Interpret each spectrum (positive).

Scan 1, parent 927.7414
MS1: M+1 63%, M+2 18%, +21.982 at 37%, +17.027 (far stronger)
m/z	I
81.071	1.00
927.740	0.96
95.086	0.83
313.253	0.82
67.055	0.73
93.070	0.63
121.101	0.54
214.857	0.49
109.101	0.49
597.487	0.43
Low-mass fragments fit 121.101 C9H13+, 109.101 C8H13+, 95.086 C7H11+, 93.070 C7H9+, 81.071 C6H9+, 67.055 C5H7+. No formula scored well. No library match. It comes off at 13.3 min.

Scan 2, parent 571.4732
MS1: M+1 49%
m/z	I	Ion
81.071	1.00	C6H9+
571.472	0.94	C37H63O4+ (precursor)
95.086	0.90	C7H11+
67.055	0.84	C5H7+
93.070	0.61	C7H9+
121.102	0.59	C9H13+
83.086	0.48	C6H11+
69.071	0.39	C5H9+
135.117	0.38	C10H15+
107.086	0.37	C8H11+
Ion formula probably C37H63O4+. It comes off at 13.5 min.

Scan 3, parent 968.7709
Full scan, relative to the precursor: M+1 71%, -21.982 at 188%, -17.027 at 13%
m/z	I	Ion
623.501	1.00
91.055	0.51	C7H7+
95.086	0.46	C7H11+
81.071	0.40	C6H9+
67.055	0.39	C5H7+
131.085	0.38	C10H11+
105.070	0.33	C8H9+
117.070	0.33	C9H9+
119.086	0.32	C9H11+
79.055	0.31	C6H7+
Ion formula C63H102NO6+; adduct and structure open. Class: Glycerolipids. It comes off at 13.6 min.

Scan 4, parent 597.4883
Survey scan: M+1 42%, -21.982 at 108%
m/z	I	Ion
81.070	1.00	C6H9+
95.086	0.88	C7H11+
67.055	0.79	C5H7+
597.488	0.70	C39H65O4+ (precursor)
93.070	0.65	C7H9+
121.101	0.49	C9H13+
107.086	0.44	C8H11+
79.055	0.42	C6H7+
69.071	0.37	C5H9+
214.831	0.36
Ion formula probably C39H65O4+. It comes off at 13.6 min.

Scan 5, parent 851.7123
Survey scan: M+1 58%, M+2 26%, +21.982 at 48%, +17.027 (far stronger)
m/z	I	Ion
259.206	1.00	C18H27O+
95.086	0.75	C7H11+
161.132	0.71	C12H17+
81.070	0.61	C6H9+
313.273	0.48	C19H37O3+
109.102	0.48	C8H13+
175.148	0.42	C13H19+
67.055	0.40	C5H7+
851.718	0.39	C55H95O6+ (precursor)
241.196	0.39	C18H25+
Ion formula C55H95O6+; adduct and structure open. Class: Glycerolipids. It comes off at 13.6 min.

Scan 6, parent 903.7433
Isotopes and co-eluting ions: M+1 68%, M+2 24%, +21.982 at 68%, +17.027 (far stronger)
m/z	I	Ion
287.237	1.00	C20H31O+
81.070	0.90	C6H9+
95.086	0.75	C7H11+
903.744	0.74	C59H99O6+ (precursor)
337.274	0.72	C21H37O3+
269.227	0.59	C20H29+
67.055	0.58	C5H7+
203.179	0.45	C15H23+
623.503	0.43	C41H67O4+
133.102	0.39	C10H13+
Ion formula probably C59H99O6+. It comes off at 13.6 min.

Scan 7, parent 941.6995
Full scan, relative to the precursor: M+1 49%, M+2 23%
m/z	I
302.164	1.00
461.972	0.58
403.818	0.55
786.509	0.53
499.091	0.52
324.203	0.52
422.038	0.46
Ion formula probably C59H98KO6+. Another ion of the same compound would help confirm this. It comes off at 13.6 min.

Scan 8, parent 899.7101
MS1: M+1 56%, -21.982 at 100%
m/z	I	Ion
899.710	1.00	C57H96NaO6+ (precursor)
597.487	0.13
643.469	0.13	C41H64NaO4+
619.472	0.08
575.501	0.08	C35H68NaO4+
81.070	0.07	C6H9+
95.086	0.07	C7H11+
214.781	0.06
621.490	0.06
67.055	0.05	C5H7+
Ion formula probably C57H96NaO6+. It comes off at 13.7 min.

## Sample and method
Species: Mus musculus
MS platform: Thermo Q Exactive HF-X Orbitrap
Preparation in this study: Flash-frozen liver crushed, extracted with water/methanol/MTBE with EquiSplash internal standard, reconstituted in IPA; RP C18 BEH LC, positive/negative switching, top 5 DDA on Q Exactive.
Study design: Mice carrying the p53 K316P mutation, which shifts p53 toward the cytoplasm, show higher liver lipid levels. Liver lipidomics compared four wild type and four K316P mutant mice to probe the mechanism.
Material: liver
Strain: C57BL/6J
Genotype: wild type
Extract: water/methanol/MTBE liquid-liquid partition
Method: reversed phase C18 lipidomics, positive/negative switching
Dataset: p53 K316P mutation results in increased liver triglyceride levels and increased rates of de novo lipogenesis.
